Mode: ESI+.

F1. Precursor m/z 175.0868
[60.0561, 57], [70.0654, 100] <C4H8N+>, [72.0810, 29], [116.0706, 62], [118.0650, 20] <C8H8N+>, [129.1021, 10], [130.0650, 27] <C9H8N+>, [130.0974, 29], [146.0602, 19] <C9H8NO+>, [148.1124, 36], [157.0762, 36] <C10H9N2+>, [158.0606, 52] <C10H8NO+>, [158.0927, 19], [175.0867, 30] <C10H11N2O+ (precursor)>
Identity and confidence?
[M+H]+ of C10H10N2O; best candidate, uncertain: 2-amino-1-(1H-indol-3-yl)ethanone, NCC(=O)c1c[nH]c2ccccc12. This scan alone may not settle the call. RT 55 s.
Chance of each structure for C10H10N2O [M+H]+: 0.58 2-amino-1-(1H-indol-3-yl)ethanone, NCC(=O)c1c[nH]c2ccccc12; 0.42 none of these

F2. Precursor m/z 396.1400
[70.0653, 14] <C4H8N+>, [72.0813, 8] <C4H10N+>, [86.0965, 36] <C5H12N+>, [88.0394, 10] <C3H6NO2+>, [120.0809, 76] <C8H10N+>, [130.0497, 16] <C5H8NO3+>, [136.0758, 42] <C8H10NO+>, [166.0865, 36] <C9H12NO2+>, [185.0562, 14] <C7H9N2O4+>, [187.1077, 12] <C8H15N2O3+>, [203.0666, 12] <C7H11N2O5+>, [249.1604, 15] <C14H21N2O2+>, [337.0558, 100], [338.0580, 18]
Identity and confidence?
Ion C17H22N3O8+, likely [M+H]+ of C17H21N3O8; structure open. RT 76 s.
Chance of each structure for C17H21N3O8 [M+H]+: 0.44 Asp-Asp-Phe, NC(CC(=O)O)C(=O)NC(CC(=O)O)C(=O)NC(Cc1ccccc1)C(=O)O; 0.56 none of these

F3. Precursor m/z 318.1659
[70.0655, 49] <C4H8N+>, [72.0812, 24] <C4H10N+>, [84.0445, 26] <C4H6NO+>, [84.0810, 30] <C5H10N+>, [86.0966, 100] <C5H12N+>, [116.0707, 9] <C5H10NO2+>, [130.0652, 10] <C9H8N+>, [132.1018, 61] <C6H14NO2+>, [141.0656, 9] <C6H9N2O2+>, [169.0605, 10] <C7H9N2O3+>, [189.1227, 15] <C8H17N2O3+>, [243.7488, 7], [300.1337, 31], [307.8588, 7]
Annotation?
Ion C13H24N3O6+, likely [M+H]+ of C13H23N3O6; structure open. This scan alone may not settle the call. RT 63 s.
Chance of each structure for C13H23N3O6 [M+H]+: 0.15 Asp-Ala-Leu, CC(C)CC(NC(=O)C(C)NC(=O)C(N)CC(=O)O)C(=O)O; 0.09 Asp-Ala-Ile, CCC(C)C(NC(=O)C(C)NC(=O)C(N)CC(=O)O)C(=O)O; 0.76 none of these

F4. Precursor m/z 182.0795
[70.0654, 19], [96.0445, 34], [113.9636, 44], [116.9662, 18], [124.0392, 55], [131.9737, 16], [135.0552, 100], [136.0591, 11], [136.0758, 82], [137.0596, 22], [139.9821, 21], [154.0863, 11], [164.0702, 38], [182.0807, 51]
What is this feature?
Mass differences fit H2O to 164.0702. By mass alone: 154.0863 C8H12NO2+, 136.0758 C8H10NO+, 124.0392 C6H6NO2+, 96.0445 C5H6NO+, 70.0654 C4H8N+. No confident formula. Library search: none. RT 59 s.

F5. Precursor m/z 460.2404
[59.0619, 5], [70.0654, 57] <C4H8N+>, [72.0811, 100] <C4H10N+>, [84.0446, 24] <C4H6NO+>, [86.0967, 27] <C5H12N+>, [102.0547, 8] <C4H8NO2+>, [118.0863, 8] <C5H12NO2+>, [152.0723, 7], [217.1540, 9] <C10H21N2O3+>, [226.0825, 28] <C9H12N3O4+>, [244.0925, 37] <C9H14N3O5+>, [280.1285, 9] <C13H18N3O4+>, [297.1552, 11], [346.1623, 7]
Which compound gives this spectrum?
Best ion formula, uncertain: C19H34N5O8+. The call may need more than this one scan. RT 71 s.

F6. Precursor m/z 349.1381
[70.0655, 100] <C4H8N+>, [74.0603, 33] <C3H8NO+>, [84.0808, 94] <C5H10N+>, [86.0965, 63] <C5H12N+>, [130.0655, 37] <C9H8N+>, [130.0866, 35] <C6H12NO2+>, [144.0808, 38] <C10H10N+>, [146.0599, 38] <C9H8NO+>, [188.0703, 58] <C11H10NO2+>, [217.0811, 33] <C8H13N2O5+>, [220.1331, 87] <C13H18NO2+>, [229.0974, 47] <C13H13N2O2+>, [279.1325, 41], [332.1137, 52] <C17H18NO6+>
Annotation?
Ion C17H21N2O6+, likely [M+H]+ of C17H20N2O6; structure open. RT 49 s.

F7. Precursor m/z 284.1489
[110.0713, 15], [156.0771, 6], [181.0495, 18] <C9H9O4+>, [225.0760, 100] <C11H13O5+>, [226.0799, 5], [238.1920, 8]
Annotation?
Ion C14H22NO5+, likely [M]+ of C14H22NO5; structure open. This scan alone may not settle the call. RT 77 s.
Chance of each structure for C14H22NO5 [M]+: 0.17 COc1cc(C(=O)OCC[N+](C)(C)C)cc(OC)c1O (in silico); 0.83 none of these

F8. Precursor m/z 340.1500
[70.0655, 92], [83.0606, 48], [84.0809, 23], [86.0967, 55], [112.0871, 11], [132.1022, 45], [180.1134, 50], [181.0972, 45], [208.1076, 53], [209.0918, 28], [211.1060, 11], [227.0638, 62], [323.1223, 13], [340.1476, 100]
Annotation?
Mass differences fit C5H8O4 to 208.1076. By mass alone: 132.1022 C6H14NO2+, 112.0871 C5H10N3+, 86.0967 C5H12N+, 84.0809 C5H10N+, 83.0606 C4H7N2+, 70.0655 C4H8N+. No confident formula. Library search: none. RT 54 s.

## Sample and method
Organism or sample type: Homo sapiens
Mass spectrometer: Q Exactive
Preparation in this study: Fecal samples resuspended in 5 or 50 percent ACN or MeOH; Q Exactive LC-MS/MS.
Material: feces
Extract: 5% acetonitrile
Dataset: Fecal characterization test dataset
Keywords: feces
Repository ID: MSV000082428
